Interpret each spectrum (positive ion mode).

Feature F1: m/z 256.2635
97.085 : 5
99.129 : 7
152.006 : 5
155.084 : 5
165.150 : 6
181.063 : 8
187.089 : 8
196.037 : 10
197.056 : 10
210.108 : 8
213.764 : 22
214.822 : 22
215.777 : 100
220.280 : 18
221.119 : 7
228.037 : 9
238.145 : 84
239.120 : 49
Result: Ion formula probably C16H34NO+. Much of the strong signal is not assigned to this ion. Retention 0.5 min.

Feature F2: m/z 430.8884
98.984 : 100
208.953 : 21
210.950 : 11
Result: Likely inorganic or metal-containing ion. Retention 1.2 min.

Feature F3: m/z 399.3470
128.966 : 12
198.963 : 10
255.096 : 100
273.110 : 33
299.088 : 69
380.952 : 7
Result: Ion formula C24H47O4+; adduct and structure open. A better scan would help confirm this. Much of the strong signal is not assigned to this ion. Retention 0.5 min.

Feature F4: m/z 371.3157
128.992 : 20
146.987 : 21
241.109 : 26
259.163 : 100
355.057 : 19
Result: Ion formula C22H43O4+; adduct and structure open. A better scan would help confirm this. Much of the strong signal is not assigned to this ion. Retention 1.2 min.

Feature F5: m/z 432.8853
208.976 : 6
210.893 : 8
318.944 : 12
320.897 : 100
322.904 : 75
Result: Likely inorganic or metal-containing ion. Retention 1.3 min.

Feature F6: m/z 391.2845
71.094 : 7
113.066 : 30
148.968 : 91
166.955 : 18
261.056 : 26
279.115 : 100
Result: Ion formula probably C24H39O4+. A better scan would help confirm this. Much of the strong signal is not assigned to this ion. Retention 1.2 min.

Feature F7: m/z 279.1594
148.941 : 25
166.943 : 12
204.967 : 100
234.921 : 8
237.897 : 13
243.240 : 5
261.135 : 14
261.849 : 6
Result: Ion formula C16H23O4+; adduct and structure open. A better scan would help confirm this. Much of the strong signal is not assigned to this ion. Retention 1.4 min.

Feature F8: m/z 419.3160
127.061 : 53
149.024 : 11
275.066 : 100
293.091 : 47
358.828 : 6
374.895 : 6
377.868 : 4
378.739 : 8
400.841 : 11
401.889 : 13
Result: Ion formula probably C26H43O4+. A better scan would help confirm this. Much of the strong signal is not assigned to this ion. Retention 1.3 min.

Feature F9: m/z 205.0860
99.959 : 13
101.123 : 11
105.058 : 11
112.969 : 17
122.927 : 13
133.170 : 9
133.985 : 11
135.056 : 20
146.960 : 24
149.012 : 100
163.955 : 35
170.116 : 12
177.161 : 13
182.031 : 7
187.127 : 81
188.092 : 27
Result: Ion formula probably C12H13O3+. A better scan would help confirm this. Much of the strong signal is not assigned to this ion. Retention 0.7 min.

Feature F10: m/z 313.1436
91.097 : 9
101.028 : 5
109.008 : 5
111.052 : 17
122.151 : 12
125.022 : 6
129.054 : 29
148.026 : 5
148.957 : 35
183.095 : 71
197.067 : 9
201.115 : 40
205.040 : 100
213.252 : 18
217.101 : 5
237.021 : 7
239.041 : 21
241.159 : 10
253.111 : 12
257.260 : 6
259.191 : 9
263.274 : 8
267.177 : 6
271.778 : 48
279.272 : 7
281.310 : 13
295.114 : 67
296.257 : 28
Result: Ion formula probably C19H21O4+. A better scan would help confirm this. Much of the strong signal is not assigned to this ion. Retention 0.8 min.

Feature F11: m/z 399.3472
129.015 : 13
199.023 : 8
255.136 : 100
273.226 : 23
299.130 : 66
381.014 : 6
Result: Ion formula C24H47O4+; adduct and structure open. A better scan would help confirm this. Much of the strong signal is not assigned to this ion. Retention 1.5 min.

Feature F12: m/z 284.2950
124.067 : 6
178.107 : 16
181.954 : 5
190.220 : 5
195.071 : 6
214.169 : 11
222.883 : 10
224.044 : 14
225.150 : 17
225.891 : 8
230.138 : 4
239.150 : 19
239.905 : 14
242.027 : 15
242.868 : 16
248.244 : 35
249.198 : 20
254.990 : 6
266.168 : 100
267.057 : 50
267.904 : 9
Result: Ion formula probably C18H38NO+. Much of the strong signal is not assigned to this ion. Retention 0.6 min.

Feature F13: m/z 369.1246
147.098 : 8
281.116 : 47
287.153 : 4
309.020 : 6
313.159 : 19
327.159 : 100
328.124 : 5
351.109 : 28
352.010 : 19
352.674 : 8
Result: Ion formula probably C21H22O4P+. A better scan would help confirm this. Much of the strong signal is not assigned to this ion. Retention 1.0 min.

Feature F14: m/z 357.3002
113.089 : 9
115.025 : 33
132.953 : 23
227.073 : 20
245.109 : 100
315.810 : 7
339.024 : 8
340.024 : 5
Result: Ion formula C21H41O4+; adduct and structure open. A better scan would help confirm this. Much of the strong signal is not assigned to this ion. Retention 1.2 min.

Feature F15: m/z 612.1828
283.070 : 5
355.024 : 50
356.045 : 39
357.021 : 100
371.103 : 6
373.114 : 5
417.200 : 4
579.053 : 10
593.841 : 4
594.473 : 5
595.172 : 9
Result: Likely siloxane background ion. A better scan would help confirm this. Retention 1.7 min.

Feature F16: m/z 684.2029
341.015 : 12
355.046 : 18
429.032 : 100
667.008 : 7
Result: Likely siloxane background ion. A better scan would help confirm this. Retention 1.5 min.

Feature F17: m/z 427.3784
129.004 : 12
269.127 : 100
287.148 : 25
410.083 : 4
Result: Ion formula C26H51O4+; adduct and structure open. A better scan would help confirm this. Much of the strong signal is not assigned to this ion. Retention 1.3 min.

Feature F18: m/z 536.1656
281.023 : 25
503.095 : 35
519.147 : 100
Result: Likely siloxane background ion. A better scan would help confirm this. Retention 1.4 min.

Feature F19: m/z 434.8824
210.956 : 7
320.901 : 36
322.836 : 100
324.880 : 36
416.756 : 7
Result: Likely inorganic or metal-containing ion. Retention 1.6 min.

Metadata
Sample origin: Homo sapiens
Instrument: LTQ Orbitrap Velos
Preparation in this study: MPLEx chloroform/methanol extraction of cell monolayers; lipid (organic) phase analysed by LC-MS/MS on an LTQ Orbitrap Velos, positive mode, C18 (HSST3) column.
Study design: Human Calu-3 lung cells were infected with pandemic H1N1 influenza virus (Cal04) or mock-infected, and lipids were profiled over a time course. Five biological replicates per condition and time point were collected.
Run details: strain: Calu-3; time: 0 h; treatment: mock infection; method: lipidomics LC-MS/MS, positive mode, C18 column, LTQ Orbitrap Velos; material: cultured lung cells, lipid extract; extract: MPLEx chloroform/methanol, organic phase (lipids)
Dataset: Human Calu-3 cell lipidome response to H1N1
